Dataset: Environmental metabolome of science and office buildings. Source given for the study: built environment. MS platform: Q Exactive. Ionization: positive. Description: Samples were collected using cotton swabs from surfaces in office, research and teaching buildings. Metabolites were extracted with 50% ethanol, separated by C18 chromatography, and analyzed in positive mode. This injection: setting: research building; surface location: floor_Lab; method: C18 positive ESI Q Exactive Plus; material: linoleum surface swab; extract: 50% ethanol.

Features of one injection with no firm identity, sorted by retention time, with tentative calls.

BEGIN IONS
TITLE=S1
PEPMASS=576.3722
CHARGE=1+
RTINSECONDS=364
67.054 360 C5H7+
97.101 514 C7H13+
109.101 575 C8H13+
125.096 999 C8H13O+
189.112 907 C9H17O4+
227.127 839 C12H19O4+
245.137 312 C12H21O5+
369.226 563 C20H33O6+
399.237 626 C21H35O7+
541.337 550 C29H49O9+
END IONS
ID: Best ion formula, uncertain: C29H54NO10+.

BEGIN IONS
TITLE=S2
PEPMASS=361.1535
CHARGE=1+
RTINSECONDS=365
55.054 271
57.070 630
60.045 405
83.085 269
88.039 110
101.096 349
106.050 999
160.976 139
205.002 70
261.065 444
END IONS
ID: Candidate ion formulas, none certain: C14H25N4O5S+ (score 0.33, explains 94%); C22H21N2O3+ (score 0.11, explains 86%). By mass alone: 106.050 C3H8NO3+, 101.096 C6H13O+, 88.039 C3H6NO2+, 83.085 C6H11+, 60.045 C2H6NO+, 57.070 C4H9+, 55.054 C4H7+.

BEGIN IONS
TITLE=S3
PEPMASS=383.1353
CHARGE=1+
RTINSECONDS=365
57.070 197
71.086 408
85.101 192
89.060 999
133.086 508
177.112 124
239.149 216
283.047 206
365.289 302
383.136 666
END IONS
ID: By mass alone: 133.086 C6H13O3+, 89.060 C4H9O2+, 85.101 C6H13+, 71.086 C5H11+, 57.070 C4H9+.

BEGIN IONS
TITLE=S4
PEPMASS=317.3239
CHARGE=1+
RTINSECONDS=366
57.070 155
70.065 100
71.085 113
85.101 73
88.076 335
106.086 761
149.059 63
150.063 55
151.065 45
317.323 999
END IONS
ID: By mass alone: 106.086 C4H12NO2+, 88.076 C4H10NO+, 85.101 C6H13+, 71.085 C5H11+, 70.065 C4H8N+, 57.070 C4H9+.

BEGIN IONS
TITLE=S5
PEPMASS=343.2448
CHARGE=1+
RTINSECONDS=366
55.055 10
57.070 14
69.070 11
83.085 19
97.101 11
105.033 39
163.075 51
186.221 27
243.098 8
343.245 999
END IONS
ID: Composition C17H36NaO5+; not identified further. This ion alone may not settle the call.

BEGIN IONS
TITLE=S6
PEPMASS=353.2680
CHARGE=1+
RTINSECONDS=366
67.054 342 C5H7+
81.070 476 C6H9+
93.070 323 C7H9+
95.085 485 C7H11+
107.085 292 C8H11+
121.101 310 C9H13+
135.117 309 C10H15+
149.132 286 C11H17+
243.210 435 C18H27+
261.221 999 C18H29O+
END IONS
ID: Tentatively the lipid MG 18:3 (C21H36O4, [M+H]+).

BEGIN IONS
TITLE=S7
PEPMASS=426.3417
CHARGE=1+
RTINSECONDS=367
57.070 147 C4H9+
71.085 342 C5H11+
73.065 54 C4H9O+
85.101 212 C6H13+
89.060 999 C4H9O2+
133.086 506 C6H13O3+
177.112 159 C8H17O4+
215.200 107 C13H27O2+
283.175 133 C12H27O7+
409.315 274 C21H45O7+
END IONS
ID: [M+NH4]+ of C21H44O7; a weak lead is CCCCCCCCCOCCOCCOCCOCCOCCOCCO or something close to it. Likely class: Organooxygen compounds.
Structure candidates for C21H44O7 [M+NH4]+, most likely first: CCCCCCCCCOCCOCCOCCOCCOCCOCCO: 0.37 | CC(C)CCCCCCOCCOCCOCCOCCOCCOCCO (in silico): 0.04 | none of these: 0.59

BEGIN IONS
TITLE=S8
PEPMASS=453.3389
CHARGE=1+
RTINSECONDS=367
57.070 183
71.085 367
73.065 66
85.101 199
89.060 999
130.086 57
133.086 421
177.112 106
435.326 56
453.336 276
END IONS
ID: By mass alone: 133.086 C6H13O3+, 130.086 C6H12NO2+, 89.060 C4H9O2+, 85.101 C6H13+, 73.065 C4H9O+, 71.085 C5H11+, 57.070 C4H9+.

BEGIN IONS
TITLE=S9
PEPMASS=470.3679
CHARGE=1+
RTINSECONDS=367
57.070 151 C4H9+
71.085 343 C5H11+
73.065 62 C4H9O+
85.101 205 C6H13+
89.060 999 C4H9O2+
133.086 503 C6H13O3+
177.112 164 C8H17O4+
215.200 93 C13H27O2+
327.201 87 C14H31O8+
453.341 188 C23H49O8+
END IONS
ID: [M+NH4]+ of C23H48O8; a weak lead is CCCCCCCCCOCCOCCOCCOCCOCCOCCOCCO or something close to it. Likely class: Organooxygen compounds.
Structure candidates for C23H48O8 [M+NH4]+, most likely first: CCCCCCCCCOCCOCCOCCOCCOCCOCCOCCO: 0.41 | CCC(C)CCCCCOCCOCCOCCOCCOCCOCCOCCO (in silico): 0.03 | CC(C)CCCCCCOCCOCCOCCOCCOCCOCCOCCO (in silico): 0.03 | none of these: 0.53

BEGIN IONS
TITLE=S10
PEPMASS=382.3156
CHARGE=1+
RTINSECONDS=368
57.070 160 C4H9+
71.086 340 C5H11+
85.101 196 C6H13+
89.060 999 C4H9O2+
133.086 512 C6H13O3+
177.112 121 C8H17O4+
215.200 72
239.149 234 C10H23O6+
365.289 395 C19H41O6+
366.293 54
END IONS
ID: [M+NH4]+ of C19H40O6; a weak lead is 3,6,9,12,15-Pentaoxatetracosan-1-ol, CCCCCCCCCOCCOCCOCCOCCOCCO or something close to it. Likely class: Organooxygen compounds.
Structure candidates for C19H40O6 [M+NH4]+, most likely first: 3,6,9,12,15-Pentaoxatetracosan-1-ol, CCCCCCCCCOCCOCCOCCOCCOCCO: 0.31 | CC(C)CCCCCCOCCOCCOCCOCCOCCO: 0.06 | CCC(C)CCCCCOCCOCCOCCOCCOCCO: 0.05 | none of these: 0.58

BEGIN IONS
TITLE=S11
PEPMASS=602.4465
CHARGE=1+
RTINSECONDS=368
57.070 139 C4H9+
71.085 325 C5H11+
73.065 77 C4H9O+
85.101 207 C6H13+
87.044 73 C4H7O2+
89.060 999 C4H9O2+
117.091 75 C6H13O2+
133.086 533 C6H13O3+
177.112 195 C8H17O4+
215.200 100 C13H27O2+
END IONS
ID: [M+NH4]+ of C29H60O11; best candidate, uncertain: CCCCCCCCCOCCOCCOCCOCCOCCOCCOCCOCCOCCOCCO. Likely class: Organooxygen compounds.
Structure candidates for C29H60O11 [M+NH4]+, most likely first: CCCCCCCCCOCCOCCOCCOCCOCCOCCOCCOCCOCCOCCO: 0.60 | none of these: 0.40

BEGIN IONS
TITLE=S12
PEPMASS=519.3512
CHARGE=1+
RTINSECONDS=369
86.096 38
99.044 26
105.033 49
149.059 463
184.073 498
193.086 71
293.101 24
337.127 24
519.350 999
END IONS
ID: Candidate ion formulas, none certain: C26H48N4NaO5+ (score 0.11, explains 90%). By mass alone: 99.044 C5H7O2+, 86.096 C5H12N+.

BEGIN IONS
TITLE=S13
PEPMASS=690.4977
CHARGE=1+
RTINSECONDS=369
57.070 132 C4H9+
71.085 313 C5H11+
73.065 79 C4H9O+
85.101 195 C6H13+
87.044 105 C4H7O2+
89.060 999 C4H9O2+
117.091 97 C6H13O2+
133.086 526 C6H13O3+
177.112 190 C8H17O4+
215.200 96 C13H27O2+
END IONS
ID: [M+NH4]+ of C33H68O13; best candidate, uncertain: CCCCCCCCCOCCOCCOCCOCCOCCOCCOCCOCCOCCOCCOCCOCCO. Likely class: Organooxygen compounds.
Structure candidates for C33H68O13 [M+NH4]+, most likely first: CCCCCCCCCOCCOCCOCCOCCOCCOCCOCCOCCOCCOCCOCCOCCO: 0.53 | none of these: 0.47

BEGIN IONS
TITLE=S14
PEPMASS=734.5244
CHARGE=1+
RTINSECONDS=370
57.070 142 C4H9+
71.085 301 C5H11+
73.065 82 C4H9O+
85.101 189 C6H13+
87.044 114 C4H7O2+
89.060 999 C4H9O2+
117.091 101 C6H13O2+
133.086 485 C6H13O3+
177.112 178 C8H17O4+
215.200 79 C13H27O2+
END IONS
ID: [M+NH4]+ of C35H72O14; a weak lead is CCCCCCCCCOCCOCCOCCOCCOCCOCCOCCOCCOCCOCCOCCOCCOCCO or something close to it.
Structure candidates for C35H72O14 [M+NH4]+, most likely first: CCCCCCCCCOCCOCCOCCOCCOCCOCCOCCOCCOCCOCCOCCOCCOCCO: 0.40 | none of these: 0.60

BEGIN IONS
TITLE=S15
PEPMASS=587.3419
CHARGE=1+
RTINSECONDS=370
89.060 250 C4H9O2+
97.101 430 C7H13+
109.101 349 C8H13+
125.096 697 C8H13O+
189.112 763 C9H17O4+
227.127 999 C12H19O4+
397.221 286 C21H33O7+
399.237 531 C21H35O7+
415.232 228 C21H35O8+
569.331 268 C30H49O10+
END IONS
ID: Best ion formula, uncertain: C30H51O11+.

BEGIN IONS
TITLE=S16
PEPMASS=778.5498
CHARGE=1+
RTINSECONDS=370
57.070 137 C4H9+
71.086 315 C5H11+
73.065 103 C4H9O+
85.101 204 C6H13+
87.044 134 C4H7O2+
89.060 999 C4H9O2+
117.091 112 C6H13O2+
133.086 529 C6H13O3+
177.112 183 C8H17O4+
215.200 77 C13H27O2+
END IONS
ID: [M+NH4]+ of C37H76O15; a weak lead is CCCCCCCCCOCCOCCOCCOCCOCCOCCOCCOCCOCCOCCOCCOCCOCCOCCO or something close to it.
Structure candidates for C37H76O15 [M+NH4]+, most likely first: CCCCCCCCCOCCOCCOCCOCCOCCOCCOCCOCCOCCOCCOCCOCCOCCOCCO: 0.38 | none of these: 0.62

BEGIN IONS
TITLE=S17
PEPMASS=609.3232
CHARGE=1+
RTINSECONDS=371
125.096 86 C8H13O+
189.112 72 C9H17O4+
195.099 85 C9H16NaO3+
211.094 120 C9H16NaO4+
227.127 92 C12H19O4+
309.111 59 C19H17O4+
421.218 202 C21H34NaO7+
437.214 100 C21H34NaO8+
573.262 97
609.322 999 C30H50NaO11+ precursor
END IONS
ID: Best ion formula, uncertain: C30H50NaO11+.

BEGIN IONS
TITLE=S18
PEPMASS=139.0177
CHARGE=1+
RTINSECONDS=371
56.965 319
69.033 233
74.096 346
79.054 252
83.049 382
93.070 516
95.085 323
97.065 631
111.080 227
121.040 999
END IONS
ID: Unassigned.

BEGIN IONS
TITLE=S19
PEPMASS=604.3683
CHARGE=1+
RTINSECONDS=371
89.060 254 C4H9O2+
97.101 257 C7H13+
109.101 220 C8H13+
125.096 453 C8H13O+
189.112 543 C9H17O4+
227.127 999 C12H19O4+
397.221 287 C21H33O7+
399.237 566 C21H35O7+
415.232 279 C21H35O8+
569.331 311 C30H49O10+
END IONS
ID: Best ion formula, uncertain: C30H54NO11+.

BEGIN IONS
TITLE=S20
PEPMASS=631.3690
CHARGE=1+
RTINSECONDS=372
89.060 315 C4H9O2+
97.101 252 C7H13+
125.096 398 C8H13O+
189.112 442 C9H17O4+
199.169 999 C12H23O2+
227.127 565 C12H19O4+
255.159 281 C14H23O4+
415.233 192 C21H35O8+
425.253 314 C23H37O7+
443.264 244 C23H39O8+
END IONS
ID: Best ion formula, uncertain: C32H55O12+.

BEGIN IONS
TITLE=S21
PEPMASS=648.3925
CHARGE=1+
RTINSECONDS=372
89.060 546 C4H9O2+
97.101 362 C7H13+
125.096 584 C8H13O+
189.112 719 C9H17O4+
217.143 316 C11H21O4+
227.127 999 C12H19O4+
255.159 514 C14H23O4+
415.232 421 C21H35O8+
425.252 614 C23H37O7+
443.263 540 C23H39O8+
END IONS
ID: Best ion formula, uncertain: C32H58NO12+.

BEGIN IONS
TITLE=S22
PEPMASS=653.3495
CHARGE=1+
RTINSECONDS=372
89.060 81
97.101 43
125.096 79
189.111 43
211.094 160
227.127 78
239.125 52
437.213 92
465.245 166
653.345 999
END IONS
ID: Candidate ion formulas, none certain: C32H54NaO12+ (score 0.22, explains 92%). By mass alone: 125.096 C8H13O+, 97.101 C7H13+, 89.060 C4H9O2+.

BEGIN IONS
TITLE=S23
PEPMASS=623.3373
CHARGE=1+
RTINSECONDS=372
97.101 58 C7H13+
107.085 35 C8H11+
125.096 92 C8H13O+
189.112 65 C9H17O4+
209.115 187 C10H18NaO3+
211.094 120 C9H16NaO4+
227.127 139 C12H19O4+
435.235 211 C22H36NaO7+
437.214 105 C21H34NaO8+
623.337 999 C31H52NaO11+ precursor
END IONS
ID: Likely formula C31H52O11 ([M+Na]+, ion C31H52NaO11+).

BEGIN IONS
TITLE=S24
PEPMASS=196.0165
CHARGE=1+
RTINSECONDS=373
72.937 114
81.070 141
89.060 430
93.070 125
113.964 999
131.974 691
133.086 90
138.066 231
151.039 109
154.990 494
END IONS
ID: Likely iron adduct ion: FeC6H10N3O+.

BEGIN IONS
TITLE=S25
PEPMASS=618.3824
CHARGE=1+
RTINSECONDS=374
59.049 339 C3H7O+
89.060 440 C4H9O2+
97.101 319 C7H13+
125.096 528 C8H13O+
189.112 521 C9H17O4+
227.127 999 C12H19O4+
397.220 324 C21H33O7+
413.253 588 C22H37O7+
415.232 254 C21H35O8+
583.347 386 C31H51O10+
END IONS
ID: Best ion formula, uncertain: C31H56NO11+.

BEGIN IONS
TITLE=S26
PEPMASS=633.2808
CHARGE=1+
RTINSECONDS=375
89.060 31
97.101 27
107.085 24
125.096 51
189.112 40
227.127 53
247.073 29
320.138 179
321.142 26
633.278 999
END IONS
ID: Candidate ion formulas, none certain: C38H42NaO7+ (score 0.09, explains 91%). By mass alone: 125.096 C8H13O+, 107.085 C8H11+, 97.101 C7H13+, 89.060 C4H9O2+.

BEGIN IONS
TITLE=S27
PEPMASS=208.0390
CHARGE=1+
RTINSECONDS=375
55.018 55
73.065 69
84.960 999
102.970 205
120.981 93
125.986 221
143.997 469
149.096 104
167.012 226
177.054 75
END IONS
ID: Likely calcium adduct ion: CaC7H10N3O2+.

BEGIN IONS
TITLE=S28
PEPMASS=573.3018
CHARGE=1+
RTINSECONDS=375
57.070 159 C4H9+
59.049 121 C3H7O+
71.085 138 C5H11+
85.101 100 C6H13+
89.060 188 C4H9O2+
95.085 105 C7H11+
133.086 92 C6H13O3+
155.010 246 C3H8O5P+
313.273 999 C19H37O3+
314.277 86
END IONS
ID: Tentatively the lipid LPI 16:0 (C25H49O12P, [M+H]+). This scan alone may not settle the call.

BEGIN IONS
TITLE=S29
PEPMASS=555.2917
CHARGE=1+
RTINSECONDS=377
57.070 166 C4H9+
71.085 163 C5H11+
81.070 105 C6H9+
83.085 100 C6H11+
85.101 109 C6H13+
95.085 162 C7H11+
98.984 230 H4O4P+
109.101 107 C8H13+
155.010 999 C3H8O5P+
313.273 617 C19H37O3+
END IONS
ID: Likely the lipid LPI 16:0 (C25H49O12P, [M+H-H2O]+).

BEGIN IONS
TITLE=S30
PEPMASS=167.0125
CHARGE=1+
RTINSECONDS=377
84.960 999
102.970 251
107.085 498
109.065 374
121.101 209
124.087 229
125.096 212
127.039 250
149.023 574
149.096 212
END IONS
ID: Likely inorganic or metal-containing ion. This scan alone may not settle the call.
